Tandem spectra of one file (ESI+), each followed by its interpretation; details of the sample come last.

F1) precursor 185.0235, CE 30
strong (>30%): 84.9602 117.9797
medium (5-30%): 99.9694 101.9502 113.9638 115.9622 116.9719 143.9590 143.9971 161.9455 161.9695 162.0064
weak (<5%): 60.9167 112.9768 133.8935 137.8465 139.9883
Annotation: Reads as inorganic or metal-containing ion. The spectrum may be mixed. Retention 25.6 min.

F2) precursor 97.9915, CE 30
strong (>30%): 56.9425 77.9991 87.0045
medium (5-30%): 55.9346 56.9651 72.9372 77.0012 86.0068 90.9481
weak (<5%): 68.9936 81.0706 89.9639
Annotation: Likely magnesium adduct ion: MgC2H4NS+. The spectrum may be mixed. Retention 25.6 min.

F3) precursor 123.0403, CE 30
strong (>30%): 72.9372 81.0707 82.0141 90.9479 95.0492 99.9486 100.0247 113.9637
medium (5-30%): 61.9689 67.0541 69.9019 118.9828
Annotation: Small ions: 67.0541 C5H7+. The spectrum may be mixed. Retention 25.6 min.

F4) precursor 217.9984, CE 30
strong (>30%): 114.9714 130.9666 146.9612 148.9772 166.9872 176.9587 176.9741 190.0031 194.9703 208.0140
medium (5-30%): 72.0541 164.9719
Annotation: Reads as inorganic or metal-containing ion. Retention 25.6 min.

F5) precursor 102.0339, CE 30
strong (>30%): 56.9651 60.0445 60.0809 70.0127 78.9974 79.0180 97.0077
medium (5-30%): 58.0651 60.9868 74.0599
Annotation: Unknown. The spectrum may be mixed. Retention 25.6 min.

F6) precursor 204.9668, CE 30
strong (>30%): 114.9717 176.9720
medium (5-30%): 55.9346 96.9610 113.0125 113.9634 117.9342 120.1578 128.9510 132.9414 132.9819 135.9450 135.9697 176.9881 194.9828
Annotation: Reads as inorganic or metal-containing ion. Retention 25.6 min.

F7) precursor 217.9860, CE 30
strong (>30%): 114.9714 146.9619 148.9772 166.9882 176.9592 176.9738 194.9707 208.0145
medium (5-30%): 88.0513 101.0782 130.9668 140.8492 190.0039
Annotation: Reads as inorganic or metal-containing ion. The spectrum may be mixed. Retention 25.6 min.

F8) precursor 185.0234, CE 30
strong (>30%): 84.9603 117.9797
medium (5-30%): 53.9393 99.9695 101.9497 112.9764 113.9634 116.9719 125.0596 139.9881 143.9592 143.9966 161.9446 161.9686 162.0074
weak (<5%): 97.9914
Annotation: Reads as inorganic or metal-containing ion. The spectrum may be mixed. Retention 25.6 min.

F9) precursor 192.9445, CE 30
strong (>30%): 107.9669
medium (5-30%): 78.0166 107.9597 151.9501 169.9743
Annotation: Reads as inorganic or metal-containing ion. Retention 25.7 min.

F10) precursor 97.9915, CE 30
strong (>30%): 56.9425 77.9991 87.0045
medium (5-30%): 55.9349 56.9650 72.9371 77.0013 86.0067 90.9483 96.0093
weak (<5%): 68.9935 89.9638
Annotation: Likely magnesium adduct ion: MgC2H4NS+. The spectrum may be mixed. Retention 25.7 min.

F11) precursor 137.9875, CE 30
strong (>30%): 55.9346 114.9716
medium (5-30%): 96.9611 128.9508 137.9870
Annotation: Reads as inorganic or metal-containing ion. Retention 25.7 min.

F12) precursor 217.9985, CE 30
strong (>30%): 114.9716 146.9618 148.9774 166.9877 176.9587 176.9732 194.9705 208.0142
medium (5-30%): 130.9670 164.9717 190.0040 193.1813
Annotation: Reads as inorganic or metal-containing ion. Retention 25.7 min.

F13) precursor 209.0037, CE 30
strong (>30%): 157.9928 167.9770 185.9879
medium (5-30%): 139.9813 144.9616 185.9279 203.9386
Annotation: Reads as inorganic or metal-containing ion. Retention 25.7 min.

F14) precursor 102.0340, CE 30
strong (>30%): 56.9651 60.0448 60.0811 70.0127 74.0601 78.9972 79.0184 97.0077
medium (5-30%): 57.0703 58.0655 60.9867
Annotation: Not annotated. The spectrum may be mixed. Retention 25.7 min.

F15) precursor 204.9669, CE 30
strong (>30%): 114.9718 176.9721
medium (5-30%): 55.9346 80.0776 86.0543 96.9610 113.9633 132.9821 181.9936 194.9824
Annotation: Reads as inorganic or metal-containing ion. Retention 25.7 min.

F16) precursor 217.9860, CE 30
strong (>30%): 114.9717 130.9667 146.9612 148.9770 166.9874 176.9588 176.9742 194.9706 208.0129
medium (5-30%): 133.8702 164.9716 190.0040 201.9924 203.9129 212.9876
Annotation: Reads as inorganic or metal-containing ion. The spectrum may be mixed. Retention 25.7 min.

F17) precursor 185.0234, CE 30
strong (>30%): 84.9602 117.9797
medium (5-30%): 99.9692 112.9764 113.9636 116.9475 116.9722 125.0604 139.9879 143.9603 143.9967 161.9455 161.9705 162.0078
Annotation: Reads as inorganic or metal-containing ion. The spectrum may be mixed. Retention 25.7 min.

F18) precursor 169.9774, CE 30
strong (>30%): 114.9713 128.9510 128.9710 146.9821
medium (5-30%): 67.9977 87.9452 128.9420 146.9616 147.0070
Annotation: Reads as inorganic or metal-containing ion. Retention 25.7 min.

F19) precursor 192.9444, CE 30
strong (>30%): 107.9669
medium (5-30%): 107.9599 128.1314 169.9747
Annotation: Reads as inorganic or metal-containing ion. Retention 25.7 min.

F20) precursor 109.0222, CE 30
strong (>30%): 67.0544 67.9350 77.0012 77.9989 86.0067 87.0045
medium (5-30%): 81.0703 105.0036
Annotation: Not annotated. Retention 25.7 min.

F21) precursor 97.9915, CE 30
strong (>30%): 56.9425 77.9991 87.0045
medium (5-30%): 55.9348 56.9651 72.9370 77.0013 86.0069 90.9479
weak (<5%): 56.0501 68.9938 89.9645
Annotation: Likely magnesium adduct ion: MgC2H4NS+. The spectrum may be mixed. Retention 25.7 min.

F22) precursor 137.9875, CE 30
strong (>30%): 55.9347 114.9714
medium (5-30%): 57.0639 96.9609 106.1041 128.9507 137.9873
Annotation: Reads as inorganic or metal-containing ion. Retention 25.8 min.

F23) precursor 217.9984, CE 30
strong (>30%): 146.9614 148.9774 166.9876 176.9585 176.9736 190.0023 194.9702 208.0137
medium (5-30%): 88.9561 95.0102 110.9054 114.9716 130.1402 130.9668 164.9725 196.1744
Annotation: Reads as inorganic or metal-containing ion. Retention 25.8 min.

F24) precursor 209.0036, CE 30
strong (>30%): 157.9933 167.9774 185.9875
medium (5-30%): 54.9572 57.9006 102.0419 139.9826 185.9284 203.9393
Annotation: Reads as inorganic or metal-containing ion. Retention 25.8 min.

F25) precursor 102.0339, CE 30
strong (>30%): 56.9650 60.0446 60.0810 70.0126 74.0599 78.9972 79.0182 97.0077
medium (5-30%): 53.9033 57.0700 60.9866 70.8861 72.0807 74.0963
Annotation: Not annotated. The spectrum may be mixed. Retention 25.8 min.

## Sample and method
Mass spectrometer: Thermo Q Exactive Orbitrap
Preparation in this study: Intestinal contents lysed in acetonitrile/methanol/ammonium bicarbonate, proteins precipitated with methanol, dried and reconstituted; RPLC positive mode on Hypersil Gold C18, Q Exactive HF Orbitrap, 30 min gradient.
This injection: run type: pooled QC; chromatography: Reversed phase; Thermo Hypersil GOLD aQ (100 x 2.1mm,1.9um); material: Feces
Title: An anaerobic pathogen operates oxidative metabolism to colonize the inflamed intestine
